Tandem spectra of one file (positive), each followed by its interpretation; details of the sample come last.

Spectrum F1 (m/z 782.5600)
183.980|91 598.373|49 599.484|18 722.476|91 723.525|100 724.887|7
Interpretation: Best ion formula, uncertain: C42H82NNaO8P+. A better scan would help confirm this. It comes off at 18.7 min.

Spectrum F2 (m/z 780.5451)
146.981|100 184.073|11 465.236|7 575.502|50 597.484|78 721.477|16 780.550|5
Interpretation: Assigned ions: 575.502 C37H67O4+, 146.981 C2H5NaO4P+. Likely formula C42H80NO8P ([M+Na]+, ion C42H80NNaO8P+). Class: Glycerophospholipids. (p = 0.83). It comes off at 18.8 min.

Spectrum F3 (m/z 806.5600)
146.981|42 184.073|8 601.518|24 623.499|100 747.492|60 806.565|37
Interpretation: Assigned ions: 747.492 C41H73NaO8P+, 601.518 C39H69O4+, 146.981 C2H5NaO4P+. Probably PC 36:3, C44H82NO8P, as [M+Na]+. (p = 0.84). It comes off at 19.2 min.

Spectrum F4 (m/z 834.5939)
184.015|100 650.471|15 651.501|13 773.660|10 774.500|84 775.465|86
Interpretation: Best ion formula, uncertain: C48H85NO8P+. A better scan would help confirm this. Much of the strong signal is not assigned to this ion. It comes off at 19.5 min.

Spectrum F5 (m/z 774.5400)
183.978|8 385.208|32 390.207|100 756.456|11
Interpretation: The ion is C45H77NO7P+. A better scan would help confirm this. It comes off at 19.5 min.

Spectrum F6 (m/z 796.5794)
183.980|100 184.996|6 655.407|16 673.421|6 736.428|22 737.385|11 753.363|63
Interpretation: Best ion formula, uncertain: C45H83NO8P+. A better scan would help confirm this. Much of the strong signal is not assigned to this ion. It comes off at 19.6 min.

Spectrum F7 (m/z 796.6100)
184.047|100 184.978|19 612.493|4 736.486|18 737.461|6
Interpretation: Best ion formula, uncertain: C46H85NO7P+. What was isolated is the M+2 isotope of that ion. It comes off at 19.7 min.

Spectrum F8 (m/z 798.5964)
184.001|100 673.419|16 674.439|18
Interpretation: Best ion formula, uncertain: C45H85NO8P+. It comes off at 19.9 min.

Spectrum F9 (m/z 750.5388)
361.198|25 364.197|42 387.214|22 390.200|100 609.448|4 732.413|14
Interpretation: The ion is C43H77NO7P+. A better scan would help confirm this. It comes off at 20.0 min.

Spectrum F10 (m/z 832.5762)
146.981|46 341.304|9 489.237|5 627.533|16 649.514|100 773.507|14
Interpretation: Tentatively the lipid PC 38:4 (C46H84NO8P, [M+Na]+). (p = 0.50). It comes off at 20.4 min.

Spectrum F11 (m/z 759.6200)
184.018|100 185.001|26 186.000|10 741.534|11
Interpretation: Best ion formula, uncertain: C46H83N2O6+. A better scan would help confirm this. Much of the strong signal is not assigned to this ion. It comes off at 20.4 min.

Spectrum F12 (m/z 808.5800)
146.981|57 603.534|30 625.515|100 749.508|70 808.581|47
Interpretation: Best ion formula, uncertain: C44H84NNaO8P+. Class: Glycerophospholipids. (p = 0.64). It comes off at 20.6 min.

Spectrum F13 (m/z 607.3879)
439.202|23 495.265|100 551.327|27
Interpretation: Likely formula C38H55O4P ([M+H]+, ion C38H56O4P+). Class: Organic phosphoric acids and derivatives. (p = 0.88). It comes off at 20.8 min.
Candidates for C38H55O4P [M+H]+, with the chance of each: CC(C)(C)c1ccc(OP(=O)(Oc2ccc(C(C)(C)C)cc2C(C)(C)C)Oc2ccc(C(C)(C)C)cc2C(C)(C)C)cc1 (in silico) 0.16 | (2-tert-butylphenyl) bis(2,4-ditert-butylphenyl) phosphate, CC(C)(C)c1ccc(OP(=O)(Oc2ccccc2C(C)(C)C)Oc2ccc(C(C)(C)C)cc2C(C)(C)C)c(C(C)(C)C)c1 0.04 | none of these 0.80

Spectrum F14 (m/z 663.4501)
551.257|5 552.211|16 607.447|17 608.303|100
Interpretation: The ion is C42H64O4P+. A better scan would help confirm this. Much of the strong signal is not assigned to this ion. It comes off at 20.9 min.

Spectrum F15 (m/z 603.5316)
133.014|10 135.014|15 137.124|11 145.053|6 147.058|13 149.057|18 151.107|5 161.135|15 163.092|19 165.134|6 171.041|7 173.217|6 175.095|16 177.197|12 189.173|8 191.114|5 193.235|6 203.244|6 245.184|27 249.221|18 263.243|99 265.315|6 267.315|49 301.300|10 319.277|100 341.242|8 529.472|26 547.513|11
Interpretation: Best ion formula, uncertain: C39H71O4+. Much of the strong signal is not assigned to this ion. It comes off at 21.0 min.

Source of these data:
Sample origin: Homo sapiens
MS platform: LTQ Velos ETD
Preparation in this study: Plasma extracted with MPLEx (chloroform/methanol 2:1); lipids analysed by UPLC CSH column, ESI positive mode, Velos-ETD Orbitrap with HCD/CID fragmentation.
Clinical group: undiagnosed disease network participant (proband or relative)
Method: LC-MS/MS lipidomics, positive mode
Material: blood plasma
Study: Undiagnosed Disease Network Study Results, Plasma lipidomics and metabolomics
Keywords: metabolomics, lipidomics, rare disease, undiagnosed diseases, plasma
